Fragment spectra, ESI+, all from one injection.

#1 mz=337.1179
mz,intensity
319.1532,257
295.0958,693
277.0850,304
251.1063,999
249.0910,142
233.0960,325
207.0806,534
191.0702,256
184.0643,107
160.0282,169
Unassigned. It comes off at 185 s.

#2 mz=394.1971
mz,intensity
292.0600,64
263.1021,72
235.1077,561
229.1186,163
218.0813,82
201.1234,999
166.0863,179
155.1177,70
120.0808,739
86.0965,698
Tentatively Leu-Phe-Asp, CC(C)CC(N)C(=O)NC(Cc1ccccc1)C(=O)NC(CC(=O)O)C(=O)O or a related isomer (C19H27N3O6, [M+H]+). It comes off at 186 s.
Peak formulas, by exact mass: 263.1021 C13H15N2O4+ | 235.1077 C12H15N2O3+ | 229.1186 C10H17N2O4+ | 218.0813 C12H12NO3+ | 201.1234 C9H17N2O3+ | 166.0863 C9H12NO2+ | 155.1177 C8H15N2O+ | 120.0808 C8H10N+ | 86.0965 C5H12N+

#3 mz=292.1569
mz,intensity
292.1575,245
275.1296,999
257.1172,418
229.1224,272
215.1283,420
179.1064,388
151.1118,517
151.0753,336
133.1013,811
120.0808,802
Tentative composition C13H26NO4S+. It comes off at 186 s.
Peak formulas, by exact mass: 292.1575 precursor | 275.1296 C13H23O4S+ | 215.1283 C11H19O4+ | 179.1064 C11H15O2+ | 151.1118 C10H15O+ | 151.0753 C9H11O2+ | 133.1013 C10H13+

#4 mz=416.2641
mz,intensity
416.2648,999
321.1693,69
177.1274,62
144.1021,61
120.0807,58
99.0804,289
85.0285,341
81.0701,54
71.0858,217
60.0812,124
Tentatively the lipid CAR 14:2;O3 (C21H37NO7, [M+H]+). It comes off at 187 s.
Peak formulas, by exact mass: 416.2648 precursor | 321.1693 C18H25O5+ | 177.1274 C12H17O+ | 144.1021 C7H14NO2+ | 120.0807 C8H10N+ | 99.0804 C6H11O+ | 85.0285 C4H5O2+ | 81.0701 C6H9+ | 71.0858 C5H11+ | 60.0812 C3H10N+

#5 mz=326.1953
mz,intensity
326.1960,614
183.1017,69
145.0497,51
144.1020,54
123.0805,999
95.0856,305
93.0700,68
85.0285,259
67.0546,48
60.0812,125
Tentatively the lipid CAR 10:3;O (C17H27NO5, [M+H]+). It comes off at 188 s.
Peak formulas, by exact mass: 326.1960 precursor | 183.1017 C10H15O3+ | 145.0497 C6H9O4+ | 144.1020 C7H14NO2+ | 123.0805 C8H11O+ | 95.0856 C7H11+ | 93.0700 C7H9+ | 85.0285 C4H5O2+ | 67.0546 C5H7+ | 60.0812 C3H10N+

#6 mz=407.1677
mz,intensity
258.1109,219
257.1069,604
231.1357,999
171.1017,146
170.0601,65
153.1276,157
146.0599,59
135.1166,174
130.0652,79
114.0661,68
Likely formula C19H28O8 ([M+Na]+, ion C19H28NaO8+). It comes off at 188 s.
Peak formulas, by exact mass: 231.1357 C13H20NaO2+ | 171.1017 C9H15O3+ | 153.1276 C10H17O+ | 135.1166 C10H15+

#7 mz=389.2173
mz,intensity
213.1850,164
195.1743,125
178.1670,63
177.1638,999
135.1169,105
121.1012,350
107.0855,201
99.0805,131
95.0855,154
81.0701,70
Likely formula C19H32O8 ([M+H]+, ion C19H33O8+). It comes off at 190 s.
Peak formulas, by exact mass: 213.1850 C13H25O2+ | 195.1743 C13H23O+ | 177.1638 C13H21+ | 135.1169 C10H15+ | 121.1012 C9H13+ | 107.0855 C8H11+ | 99.0805 C6H11O+ | 95.0855 C7H11+ | 81.0701 C6H9+

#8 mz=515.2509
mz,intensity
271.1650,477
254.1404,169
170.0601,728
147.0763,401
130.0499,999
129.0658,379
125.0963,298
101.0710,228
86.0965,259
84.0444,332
Tentative composition C26H35N4O7+. It comes off at 190 s.
Peak formulas, by exact mass: 271.1650 C13H23N2O4+ | 254.1404 C16H18N2O+• | 170.0601 C11H8NO+ | 147.0763 C5H11N2O3+ | 130.0499 C5H8NO3+ | 129.0658 C5H9N2O2+ | 125.0963 C8H13O+ | 101.0710 C4H9N2O+ | 86.0965 C5H12N+ | 84.0444 C4H6NO+

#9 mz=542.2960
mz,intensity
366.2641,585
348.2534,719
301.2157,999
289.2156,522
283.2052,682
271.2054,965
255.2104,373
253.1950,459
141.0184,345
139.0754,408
Tentative composition C27H44NO10+. It comes off at 190 s.
Peak formulas, by exact mass: 366.2641 C21H36NO4+ | 348.2534 C21H34NO3+ | 301.2157 C20H29O2+ | 289.2156 C19H29O2+ | 283.2052 C20H27O+ | 271.2054 C19H27O+ | 255.2104 C19H27+ | 253.1950 C19H25+ | 141.0184 C6H5O4+ | 139.0754 C8H11O2+

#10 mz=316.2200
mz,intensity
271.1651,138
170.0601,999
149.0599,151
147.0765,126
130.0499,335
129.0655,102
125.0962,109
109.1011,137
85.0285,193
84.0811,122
Fragments with one fitting formula: 109.1011 C8H13+, 85.0285 C4H5O2+, 84.0811 C5H10N+. It comes off at 191 s.

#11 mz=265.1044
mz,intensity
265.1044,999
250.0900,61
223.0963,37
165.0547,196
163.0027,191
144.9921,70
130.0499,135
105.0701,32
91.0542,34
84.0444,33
Tentative composition C12H18NaO5+. This scan alone may not settle the call. It comes off at 192 s.

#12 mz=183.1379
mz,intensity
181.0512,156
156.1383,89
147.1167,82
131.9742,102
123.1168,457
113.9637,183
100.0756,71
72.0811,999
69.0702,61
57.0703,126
Likely formula C11H18O2 ([M+H]+, ion C11H19O2+). Much of the strong signal is not assigned to this ion. It comes off at 192 s.

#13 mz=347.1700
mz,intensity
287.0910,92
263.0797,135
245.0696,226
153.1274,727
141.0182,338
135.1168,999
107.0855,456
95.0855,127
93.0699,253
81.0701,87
Likely formula C16H26O8 ([M+H]+, ion C16H27O8+). It comes off at 193 s.
Peak formulas, by exact mass: 153.1274 C10H17O+ | 141.0182 C6H5O4+ | 135.1168 C10H15+ | 107.0855 C8H11+ | 95.0855 C7H11+ | 93.0699 C7H9+ | 81.0701 C6H9+

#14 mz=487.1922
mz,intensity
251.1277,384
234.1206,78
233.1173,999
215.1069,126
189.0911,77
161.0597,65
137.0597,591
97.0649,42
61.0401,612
Ranked ion formulas (unconfirmed): C21H31N2O11+ (95% of fragment height). It comes off at 194 s.

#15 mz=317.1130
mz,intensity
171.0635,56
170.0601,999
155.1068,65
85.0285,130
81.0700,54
Likely formula C16H16N2O5 ([M+H]+, ion C16H17N2O5+). It comes off at 194 s.
Ranked candidates for C16H16N2O5 [M+H]+: O=C(O)CCC(NC(=O)C=Cc1c[nH]c2ccccc12)C(=O)O (in silico): 12% | O=C(O)CCC(NC(=O)C=Cc1cc2ccccc2[nH]1)C(=O)O (in silico): 5% | something else: 83%
Peak formulas, by exact mass: 170.0601 C11H8NO+ | 85.0285 C4H5O2+ | 81.0700 C6H9+

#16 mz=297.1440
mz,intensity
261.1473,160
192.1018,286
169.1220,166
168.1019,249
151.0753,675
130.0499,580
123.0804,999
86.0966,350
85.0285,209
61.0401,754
Likely formula C14H20N2O5 ([M+H]+, ion C14H21N2O5+). This scan alone may not settle the call. It comes off at 195 s.
Peak formulas, by exact mass: 192.1018 C11H14NO2+ | 169.1220 C10H17O2+ | 168.1019 C9H14NO2+ | 151.0753 C9H11O2+ | 130.0499 C5H8NO3+ | 123.0804 C8H11O+ | 86.0966 C5H12N+ | 85.0285 C4H5O2+

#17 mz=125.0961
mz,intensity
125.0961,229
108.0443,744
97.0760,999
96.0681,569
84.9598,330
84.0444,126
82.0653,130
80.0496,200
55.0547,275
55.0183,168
Ion formula C8H13O+; adduct and structure open. May be an in-source fragment. It comes off at 195 s.

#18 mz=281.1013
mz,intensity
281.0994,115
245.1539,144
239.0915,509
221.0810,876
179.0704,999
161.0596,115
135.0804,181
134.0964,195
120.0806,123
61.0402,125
Mass differences fit C2H2O to 239.0915, C2H4O2 to 221.0810. Fragments with one fitting formula: 135.0804 C9H11O+, 134.0964 C9H12N+, 120.0806 C8H10N+. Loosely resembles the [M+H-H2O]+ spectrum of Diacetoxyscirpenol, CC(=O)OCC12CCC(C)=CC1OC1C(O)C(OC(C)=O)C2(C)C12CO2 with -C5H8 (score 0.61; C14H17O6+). It comes off at 196 s.

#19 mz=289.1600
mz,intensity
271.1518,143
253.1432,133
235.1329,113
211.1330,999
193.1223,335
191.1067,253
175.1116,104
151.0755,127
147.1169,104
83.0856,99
Fragments with one fitting formula: 83.0856 C6H11+. It comes off at 196 s.

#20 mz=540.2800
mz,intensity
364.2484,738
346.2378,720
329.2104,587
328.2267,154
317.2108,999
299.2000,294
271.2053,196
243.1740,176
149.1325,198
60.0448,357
Tentative composition C27H42NO10+. It comes off at 196 s.
Peak formulas, by exact mass: 364.2484 C21H34NO4+ | 346.2378 C21H32NO3+ | 329.2104 C21H29O3+ | 328.2267 C21H30NO2+ | 317.2108 C20H29O3+ | 299.2000 C20H27O2+ | 271.2053 C19H27O+ | 243.1740 C17H23O+ | 149.1325 C11H17+ | 60.0448 C2H6NO+

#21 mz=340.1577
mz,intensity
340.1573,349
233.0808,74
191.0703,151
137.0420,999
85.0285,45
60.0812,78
Likely formula C17H26NO4S ([M]+, ion C17H26NO4S+). It comes off at 196 s.
Ranked candidates for C17H26NO4S [M]+: CSC(CC(=O)OC(CC(=O)O)C[N+](C)(C)C)c1ccccc1 (in silico): 16% | something else: 84%
Peak formulas, by exact mass: 340.1573 precursor | 233.0808 C13H13O4+ | 191.0703 C11H11O3+ | 137.0420 C8H9S+ | 85.0285 C4H5O2+ | 60.0812 C3H10N+

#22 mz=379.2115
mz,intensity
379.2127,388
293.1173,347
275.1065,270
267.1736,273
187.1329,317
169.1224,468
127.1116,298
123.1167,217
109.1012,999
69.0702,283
Likely formula C21H30O6 ([M+H]+, ion C21H31O6+). It comes off at 198 s.
Peak formulas, by exact mass: 379.2127 precursor | 267.1736 C19H23O+ | 187.1329 C10H19O3+ | 169.1224 C10H17O2+ | 127.1116 C8H15O+ | 123.1167 C9H15+ | 109.1012 C8H13+ | 69.0702 C5H9+

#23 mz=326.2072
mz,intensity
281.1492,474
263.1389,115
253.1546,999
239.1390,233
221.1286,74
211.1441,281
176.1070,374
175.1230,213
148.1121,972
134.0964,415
Tentative composition C16H28N3O4+. It comes off at 199 s.
Peak formulas, by exact mass: 281.1492 C14H21N2O4+ | 263.1389 C14H19N2O3+ | 253.1546 C13H21N2O3+ | 239.1390 C12H19N2O3+ | 221.1286 C12H17N2O2+ | 211.1441 C11H19N2O2+ | 176.1070 C11H14NO+ | 175.1230 C11H15N2+ | 148.1121 C10H14N+ | 134.0964 C9H12N+

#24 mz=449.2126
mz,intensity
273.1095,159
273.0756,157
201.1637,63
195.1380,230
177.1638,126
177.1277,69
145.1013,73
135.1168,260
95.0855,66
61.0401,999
Fragments with one fitting formula: 145.1013 C11H13+, 135.1168 C10H15+, 95.0855 C7H11+. It comes off at 200 s.

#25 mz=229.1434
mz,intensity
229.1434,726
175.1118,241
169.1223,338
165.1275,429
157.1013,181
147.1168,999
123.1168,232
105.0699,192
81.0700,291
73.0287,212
Probably FA 12:2;O2, C12H20O4, as [M+H]+. It comes off at 200 s.
Peak formulas, by exact mass: 229.1434 precursor | 175.1118 C12H15O+ | 169.1223 C10H17O2+ | 165.1275 C11H17O+ | 157.1013 C12H13+ | 147.1168 C11H15+ | 123.1168 C9H15+ | 105.0699 C8H9+ | 81.0700 C6H9+ | 73.0287 C3H5O2+

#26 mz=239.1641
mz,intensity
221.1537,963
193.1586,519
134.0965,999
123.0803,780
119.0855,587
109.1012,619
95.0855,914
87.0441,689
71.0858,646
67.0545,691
Mass differences fit H2O to 221.1537, CH2O2 to 193.1586. Fragments with one fitting formula: 119.0855 C9H11+, 109.1012 C8H13+, 95.0855 C7H11+, 87.0441 C4H7O2+, 71.0858 C5H11+, 67.0545 C5H7+. It comes off at 201 s.

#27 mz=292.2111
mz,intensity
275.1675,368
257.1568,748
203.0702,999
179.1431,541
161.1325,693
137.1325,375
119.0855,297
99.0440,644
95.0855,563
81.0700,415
Ion formula C14H30NO5+; adduct and structure open. This scan alone may not settle the call. It comes off at 202 s.
Peak formulas, by exact mass: 179.1431 C12H19O+ | 161.1325 C12H17+ | 137.1325 C10H17+ | 119.0855 C9H11+ | 99.0440 C5H7O2+ | 95.0855 C7H11+ | 81.0700 C6H9+

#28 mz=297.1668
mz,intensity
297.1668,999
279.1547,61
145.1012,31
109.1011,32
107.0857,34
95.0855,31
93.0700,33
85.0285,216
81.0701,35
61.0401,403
Fragments with one fitting formula: 145.1012 C11H13+, 109.1011 C8H13+, 107.0857 C8H11+, 95.0855 C7H11+, 93.0700 C7H9+, 85.0285 C4H5O2+, 81.0701 C6H9+. It comes off at 202 s.

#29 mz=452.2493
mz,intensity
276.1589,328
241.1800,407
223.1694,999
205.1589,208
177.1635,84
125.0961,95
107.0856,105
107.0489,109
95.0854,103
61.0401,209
Likely formula C20H34O10 ([M+NH4]+, ion C20H38NO10+). It comes off at 203 s.
Peak formulas, by exact mass: 241.1800 C14H25O3+ | 223.1694 C14H23O2+ | 205.1589 C14H21O+ | 177.1635 C13H21+ | 125.0961 C8H13O+ | 107.0856 C8H11+ | 107.0489 C7H7O+ | 95.0854 C7H11+

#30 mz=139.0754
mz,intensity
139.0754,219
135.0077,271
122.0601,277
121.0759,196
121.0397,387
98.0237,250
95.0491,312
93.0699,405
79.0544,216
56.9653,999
Ion formula C8H11O2+; adduct and structure open. May be an in-source fragment. Much of the strong signal is not assigned to this ion. It comes off at 203 s.

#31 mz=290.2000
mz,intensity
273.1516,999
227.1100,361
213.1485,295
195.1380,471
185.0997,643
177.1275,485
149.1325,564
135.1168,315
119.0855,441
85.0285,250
Fragments with one fitting formula: 85.0285 C4H5O2+. It comes off at 204 s.

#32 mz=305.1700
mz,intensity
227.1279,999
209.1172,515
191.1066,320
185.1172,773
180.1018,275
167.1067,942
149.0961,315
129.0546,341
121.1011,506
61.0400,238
Ranked ion formulas (unconfirmed): C13H25N2O6+ (93% of fragment height). The first would be C13H24N2O6 as [M+H]+. If C13H25N2O6+: main product ions: 227.1279 C12H19O4+, 209.1172 C12H17O3+, 191.1066 C12H15O2+, 185.1172 C10H17O3+, 180.1018 C10H14NO2+, 167.1067 C10H15O2+, 149.0961 C10H13O+, 129.0546 C6H9O3+, 121.1011 C9H13+. It comes off at 204 s.

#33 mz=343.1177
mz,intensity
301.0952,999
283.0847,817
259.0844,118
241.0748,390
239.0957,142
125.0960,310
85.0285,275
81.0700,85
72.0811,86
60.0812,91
Fragments with one fitting formula: 125.0960 C8H13O+, 85.0285 C4H5O2+, 81.0700 C6H9+, 72.0811 C4H10N+, 60.0812 C3H10N+. Often a marker: 85.0285 (the acylcarnitine marker); isomers are possible. It comes off at 204 s.

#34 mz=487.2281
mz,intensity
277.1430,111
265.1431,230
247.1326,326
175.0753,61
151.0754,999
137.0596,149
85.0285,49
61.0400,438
Ranked ion formulas (unconfirmed): C22H35N2O10+ (97% of fragment height). It comes off at 204 s.

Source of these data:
Organism or sample type: Homo sapiens
Mass spectrometer: Q Exactive
Study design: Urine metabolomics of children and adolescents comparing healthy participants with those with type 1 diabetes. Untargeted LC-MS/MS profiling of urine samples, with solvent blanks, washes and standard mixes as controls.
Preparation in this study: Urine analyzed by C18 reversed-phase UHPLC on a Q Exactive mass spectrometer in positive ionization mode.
Method: C18 RP-UHPLC positive mode, Q Exactive
Clinical group: type 1 diabetes
Material: urine
Dataset: SEED Grants - - Urine
